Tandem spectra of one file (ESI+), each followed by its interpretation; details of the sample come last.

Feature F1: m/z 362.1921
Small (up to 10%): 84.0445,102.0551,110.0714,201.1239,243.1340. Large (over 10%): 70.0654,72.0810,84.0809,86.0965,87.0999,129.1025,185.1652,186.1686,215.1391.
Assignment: [M+H]+ of C15H27N3O7; a weak lead is Leu-Thr-Glu, CC(C)CC(N)C(=O)NC(C(=O)NC(CCC(=O)O)C(=O)O)C(C)O or something close to it. RT = 0.6 min.
Ranked candidates for C15H27N3O7 [M+H]+: Leu-Glu-Thr, CC(C)CC(N)C(=O)NC(CCC(=O)O)C(=O)NC(C(=O)O)C(C)O 9% | Ile-Glu-Thr, CCC(C)C(N)C(=O)NC(CCC(=O)O)C(=O)NC(C(=O)O)C(C)O 5% | Leu-Thr-Glu, CC(C)CC(N)C(=O)NC(C(=O)NC(CCC(=O)O)C(=O)O)C(C)O 4% | not listed 82%
Assigned peaks: m/z 70.0654 C4H8N+ | m/z 72.0810 C4H10N+ | m/z 84.0445 C4H6NO+ | m/z 84.0809 C5H10N+ | m/z 86.0965 C5H12N+ | m/z 102.0551 C4H8NO2+ | m/z 110.0714 C5H8N3+ | m/z 129.1025 C6H13N2O+ | m/z 185.1652 C10H21N2O+ loss of C5H7NO6 | m/z 201.1239 C9H17N2O3+ loss of C6H11NO4 | m/z 215.1391 C10H19N2O3+ loss of C5H9NO4 | m/z 243.1340 C11H19N2O4+ loss of C4H9NO3

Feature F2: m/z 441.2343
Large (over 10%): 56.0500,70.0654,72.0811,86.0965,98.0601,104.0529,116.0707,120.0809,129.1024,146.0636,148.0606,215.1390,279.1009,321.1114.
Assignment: Ion C20H33N4O7+, likely [M+H]+ of C20H32N4O7; structure open. A better scan would help confirm this. RT = 0.6 min.
Assigned peaks: m/z 56.0500 C3H6N+ | m/z 70.0654 C4H8N+ | m/z 72.0811 C4H10N+ | m/z 86.0965 C5H12N+ | m/z 98.0601 C5H8NO+ | m/z 116.0707 C5H10NO2+ | m/z 120.0809 C8H10N+ | m/z 129.1024 C6H13N2O+ | m/z 148.0606 C5H10NO4+ | m/z 215.1390 C10H19N2O3+ | m/z 279.1009 C18H15O3+ loss of C2H18N4O4

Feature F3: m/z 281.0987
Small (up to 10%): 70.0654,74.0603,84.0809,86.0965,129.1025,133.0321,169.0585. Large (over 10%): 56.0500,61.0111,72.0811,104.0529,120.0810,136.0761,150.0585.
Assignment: [M+H]+ of C10H20N2O3S2; probably H-met-met-oh, CSCCC(N)C(=O)NC(CCSC)C(=O)O or a near isomer. Class: Carboxylic acids and derivatives. RT = 0.7 min.
Ranked candidates for C10H20N2O3S2 [M+H]+: H-met-met-oh, CSCCC(N)C(=O)NC(CCSC)C(=O)O 76% | not listed 24%
Assigned peaks: m/z 56.0500 C3H6N+ | m/z 61.0111 C2H5S+ | m/z 70.0654 C4H8N+ | m/z 72.0811 C4H10N+ | m/z 74.0603 C3H8NO+ | m/z 84.0809 C5H10N+ loss of C5H11NO3S2 | m/z 86.0965 C5H12N+ loss of C5H9NO3S2 | m/z 104.0529 C4H10NS+ loss of C6H11NO3S | m/z 120.0810 C8H10N+ loss of C2H11NO3S2 | m/z 129.1025 C6H13N2O+ loss of C4H8O2S2 | m/z 133.0321 C5H9O2S+ loss of C5H12N2OS | m/z 136.0761 C8H10NO+ loss of C2H11NO2S2 | m/z 150.0585 C5H12NO2S+ loss of C5H9NOS

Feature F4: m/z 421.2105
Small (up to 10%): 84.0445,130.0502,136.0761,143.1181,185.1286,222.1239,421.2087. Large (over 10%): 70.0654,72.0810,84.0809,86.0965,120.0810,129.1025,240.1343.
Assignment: Tentative composition C20H29N4O6+. RT = 0.7 min.
Ranked candidates for C20H30N4O7 [M+H-H2O]+: Glu-Lys-Tyr, NCCCCC(NC(=O)C(N)CCC(=O)O)C(=O)NC(Cc1ccc(O)cc1)C(=O)O 29% | not listed 71%
Assigned peaks: m/z 70.0654 C4H8N+ | m/z 72.0810 C4H10N+ | m/z 84.0445 C4H6NO+ | m/z 84.0809 C5H10N+ | m/z 86.0965 C5H12N+ | m/z 120.0810 C8H10N+ | m/z 129.1025 C6H13N2O+ | m/z 130.0502 C5H8NO3+ | m/z 136.0761 C8H10NO+ | m/z 143.1181 C7H15N2O+ | m/z 185.1286 C9H17N2O2+ | m/z 222.1239 C11H16N3O2+ loss of C9H13NO4 | m/z 240.1343 C11H18N3O3+ loss of C9H11NO3 | m/z 421.2087 precursor

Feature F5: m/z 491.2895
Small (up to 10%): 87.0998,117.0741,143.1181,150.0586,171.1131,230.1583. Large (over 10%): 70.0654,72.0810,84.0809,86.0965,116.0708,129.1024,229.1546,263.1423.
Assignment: Low-mass fragments fit 171.1131 C8H15N2O2+, 129.1024 C6H13N2O+, 116.0708 C5H10NO2+, 86.0965 C5H12N+, 84.0809 C5H10N+, 72.0810 C4H10N+, 70.0654 C4H8N+. Often a marker: 86.0965 (leucine or isoleucine immonium); isomers are possible. Candidate ion formulas, none certain: C22H43N4O6S+ (94% of fragment height). RT = 1.0 min

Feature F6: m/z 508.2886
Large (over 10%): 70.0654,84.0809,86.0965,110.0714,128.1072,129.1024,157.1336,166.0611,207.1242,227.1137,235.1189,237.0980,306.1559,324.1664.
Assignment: Ion C23H38N7O6+, likely [M+H]+ of C23H37N7O6; structure open. Class: Polypeptides. RT = 1.1 min.
Ranked candidates for C23H37N7O6 [M+H]+: CC(C)CC(NC(=O)C(C)N)C(=O)N1CCCC1C(=O)NC(Cc1c[nH]cn1)C(=O)NC(C)C(=O)O 30% | CCC(C)C(NC(=O)C(C)N)C(=O)N1CCCC1C(=O)NC(Cc1cnc[nH]1)C(=O)NC(C)C(=O)O (in silico) 7% | not listed 63%
Assigned peaks: m/z 70.0654 C4H8N+ | m/z 84.0809 C5H10N+ | m/z 86.0965 C5H12N+ | m/z 110.0714 C5H8N3+ | m/z 128.1072 C7H14NO+ | m/z 129.1024 C6H13N2O+ | m/z 157.1336 C8H17N2O+ | m/z 166.0611 C7H8N3O2+ | m/z 207.1242 C10H15N4O+ | m/z 227.1137 C9H15N4O3+ | m/z 235.1189 C11H15N4O2+ | m/z 237.0980 C10H13N4O3+ | m/z 306.1559 C14H20N5O3+ | m/z 324.1664 C14H22N5O4+ loss of C9H16N2O2

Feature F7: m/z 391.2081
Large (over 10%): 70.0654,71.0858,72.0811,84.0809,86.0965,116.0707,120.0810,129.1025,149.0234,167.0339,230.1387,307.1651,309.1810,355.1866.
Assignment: Tentative composition C17H31N2O8+. The call may need more than this one scan. RT = 1.4 min.
Assigned peaks: m/z 70.0654 C4H8N+ | m/z 71.0858 C5H11+ | m/z 72.0811 C4H10N+ | m/z 84.0809 C5H10N+ | m/z 86.0965 C5H12N+ | m/z 116.0707 C5H10NO2+ | m/z 120.0810 C8H10N+ | m/z 129.1025 C6H13N2O+ | m/z 149.0234 C8H5O3+ | m/z 167.0339 C8H7O4+ | m/z 230.1387 C11H20NO4+ loss of C6H11NO4 | m/z 307.1651 C16H23N2O4+ loss of CH8O4 | m/z 309.1810 C16H25N2O4+ loss of CH6O4 | m/z 355.1866 C17H27N2O6+ loss of 2 H2O

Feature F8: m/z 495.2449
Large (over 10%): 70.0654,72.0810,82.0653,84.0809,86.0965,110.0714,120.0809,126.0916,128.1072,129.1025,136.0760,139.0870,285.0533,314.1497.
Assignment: Low-mass fragments fit 139.0870 C7H11N2O+, 136.0760 C8H10NO+, 129.1025 C6H13N2O+, 128.1072 C7H14NO+, 126.0916 C7H12NO+, 120.0809 C8H10N+, 110.0714 C5H8N3+, 86.0965 C5H12N+, 84.0809 C5H10N+, 82.0653 C5H8N+, 72.0810 C4H10N+, 70.0654 C4H8N+. Often a marker: 136.0760 (tyrosine immonium), 120.0809 (phenylalanine immonium), 110.0714 (histidine immonium); isomers are possible. Candidate ion formulas, none certain: C23H35N4O8+ (96% of fragment height). RT = 1.4 min

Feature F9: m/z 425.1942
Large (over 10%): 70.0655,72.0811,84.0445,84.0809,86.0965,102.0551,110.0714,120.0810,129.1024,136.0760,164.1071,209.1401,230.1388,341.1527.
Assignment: Low-mass fragments fit 164.1071 C10H14NO+, 136.0760 C8H10NO+, 129.1024 C6H13N2O+, 120.0810 C8H10N+, 110.0714 C5H8N3+, 102.0551 C4H8NO2+, 86.0965 C5H12N+, 84.0809 C5H10N+, 84.0445 C4H6NO+, 72.0811 C4H10N+, 70.0655 C4H8N+. Often a marker: 136.0760 (tyrosine immonium), 120.0810 (phenylalanine immonium), 110.0714 (histidine immonium); isomers are possible. RT = 1.4 min

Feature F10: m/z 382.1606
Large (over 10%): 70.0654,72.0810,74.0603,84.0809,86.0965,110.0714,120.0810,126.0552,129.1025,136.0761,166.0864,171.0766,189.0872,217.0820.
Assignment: [M+H]+ of C17H23N3O7; a weak lead is Asp-Thr-Phe, CC(O)C(NC(=O)C(N)CC(=O)O)C(=O)NC(Cc1ccccc1)C(=O)O or something close to it. RT = 1.6 min.
Ranked candidates for C17H23N3O7 [M+H]+: Thr-Asp-Phe, CC(O)C(N)C(=O)NC(CC(=O)O)C(=O)NC(Cc1ccccc1)C(=O)O 11% | Asp-Thr-Phe, CC(O)C(NC(=O)C(N)CC(=O)O)C(=O)NC(Cc1ccccc1)C(=O)O 7% | Glu-Ser-Phe, NC(CCC(=O)O)C(=O)NC(CO)C(=O)NC(Cc1ccccc1)C(=O)O 3% | not listed 79%
Assigned peaks: m/z 70.0654 C4H8N+ | m/z 72.0810 C4H10N+ | m/z 74.0603 C3H8NO+ | m/z 84.0809 C5H10N+ | m/z 86.0965 C5H12N+ | m/z 110.0714 C5H8N3+ | m/z 120.0810 C8H10N+ | m/z 126.0552 C6H8NO2+ | m/z 129.1025 C6H13N2O+ | m/z 136.0761 C8H10NO+ | m/z 166.0864 C9H12NO2+ | m/z 171.0766 C7H11N2O3+ | m/z 189.0872 C7H13N2O4+ loss of C10H11NO3 | m/z 217.0820 C8H13N2O5+ loss of C9H11NO2

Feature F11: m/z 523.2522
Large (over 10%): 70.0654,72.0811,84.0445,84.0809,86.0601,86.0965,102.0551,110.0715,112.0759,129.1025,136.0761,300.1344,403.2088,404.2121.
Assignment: Low-mass fragments fit 136.0761 C8H10NO+, 129.1025 C6H13N2O+, 112.0759 C6H10NO+, 110.0715 C5H8N3+, 102.0551 C4H8NO2+, 86.0965 C5H12N+, 86.0601 C4H8NO+, 84.0809 C5H10N+, 84.0445 C4H6NO+, 72.0811 C4H10N+, 70.0654 C4H8N+. Often a marker: 136.0761 (tyrosine immonium), 110.0715 (histidine immonium), 86.0965 (leucine or isoleucine immonium); isomers are possible. RT = 2.0 min

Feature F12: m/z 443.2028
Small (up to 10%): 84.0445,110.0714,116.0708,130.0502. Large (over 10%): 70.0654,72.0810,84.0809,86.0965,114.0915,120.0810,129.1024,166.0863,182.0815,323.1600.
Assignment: Low-mass fragments fit 130.0502 C5H8NO3+, 129.1024 C6H13N2O+, 120.0810 C8H10N+, 116.0708 C5H10NO2+, 114.0915 C6H12NO+, 110.0714 C5H8N3+, 86.0965 C5H12N+, 84.0809 C5H10N+, 84.0445 C4H6NO+, 72.0810 C4H10N+, 70.0654 C4H8N+. Often a marker: 86.0965 (leucine or isoleucine immonium), 84.0809 (lysine or pipecolate immonium), 70.0654 (proline immonium); isomers are possible. Candidate ion formulas, none certain: C20H31N2O9+ (90% of fragment height). RT = 2.1 min

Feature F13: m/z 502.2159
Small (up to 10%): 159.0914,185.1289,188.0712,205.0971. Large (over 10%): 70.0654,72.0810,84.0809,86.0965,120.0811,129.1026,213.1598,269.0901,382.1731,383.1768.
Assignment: Ion C23H33N3NaO8+, likely [M+Na]+ of C23H33N3O8; structure open. Class: Carboxylic acids and derivatives. Another ion of the same compound would help confirm this. RT = 3.1 min.
Assigned peaks: m/z 70.0654 C4H8N+ | m/z 72.0810 C4H10N+ | m/z 84.0809 C5H10N+ | m/z 86.0965 C5H12N+ | m/z 120.0811 C8H10N+ | m/z 129.1026 C6H13N2O+ | m/z 159.0914 C10H11N2+ | m/z 185.1289 C9H17N2O2+ | m/z 188.0712 C11H10NO2+ | m/z 205.0971 C11H13N2O2+ | m/z 213.1598 C11H21N2O2+ | m/z 269.0901 C13H14N2NaO3+ | m/z 382.1731 C19H25N3NaO4+ loss of C4H8O4

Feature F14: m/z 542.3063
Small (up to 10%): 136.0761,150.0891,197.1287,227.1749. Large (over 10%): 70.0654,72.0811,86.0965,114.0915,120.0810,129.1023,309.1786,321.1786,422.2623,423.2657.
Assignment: Low-mass fragments fit 136.0761 C8H10NO+, 129.1023 C6H13N2O+, 120.0810 C8H10N+, 114.0915 C6H12NO+, 86.0965 C5H12N+, 72.0811 C4H10N+, 70.0654 C4H8N+. Often a marker: 120.0810 (phenylalanine immonium), 86.0965 (leucine or isoleucine immonium), 70.0654 (proline immonium); isomers are possible. Candidate ion formulas, none certain: C26H44N3O9+ (86% of fragment height). RT = 3.2 min

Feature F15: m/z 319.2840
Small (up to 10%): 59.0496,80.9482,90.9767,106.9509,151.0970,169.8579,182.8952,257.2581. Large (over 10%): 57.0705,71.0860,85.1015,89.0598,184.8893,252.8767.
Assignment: Composition C18H39O4+; not identified further. A better scan would help confirm this. Much of the strong signal is not assigned to this ion. RT = 6.1 min

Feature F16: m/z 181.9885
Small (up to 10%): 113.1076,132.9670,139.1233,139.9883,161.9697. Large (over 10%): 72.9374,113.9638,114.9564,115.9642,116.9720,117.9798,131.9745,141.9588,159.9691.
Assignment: Reads as inorganic or metal-containing ion. RT = 7.0 min

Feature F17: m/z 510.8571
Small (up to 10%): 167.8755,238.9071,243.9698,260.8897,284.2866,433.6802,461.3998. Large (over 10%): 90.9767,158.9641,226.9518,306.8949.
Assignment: Reads as inorganic or metal-containing ion. RT = 8.3 min

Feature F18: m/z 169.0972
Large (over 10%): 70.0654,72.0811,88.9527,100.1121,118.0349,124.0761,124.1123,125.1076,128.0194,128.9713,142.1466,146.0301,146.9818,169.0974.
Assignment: Ion C8H13N2O2+, likely [M+H]+ of C8H12N2O2; structure open. RT = 9.0 min

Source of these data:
Source: Bacteroides cellulosilyticus
MS platform: Q Exactive
Preparation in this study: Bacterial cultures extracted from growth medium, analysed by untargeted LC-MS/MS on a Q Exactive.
Sample: material: bacterial culture; time: 72 h; strain: G001318345 | Bacteroides cellulosilyticus DSM 14838; treatment: bile acids added
Project: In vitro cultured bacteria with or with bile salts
Keywords: Bile acids, Mono-culture
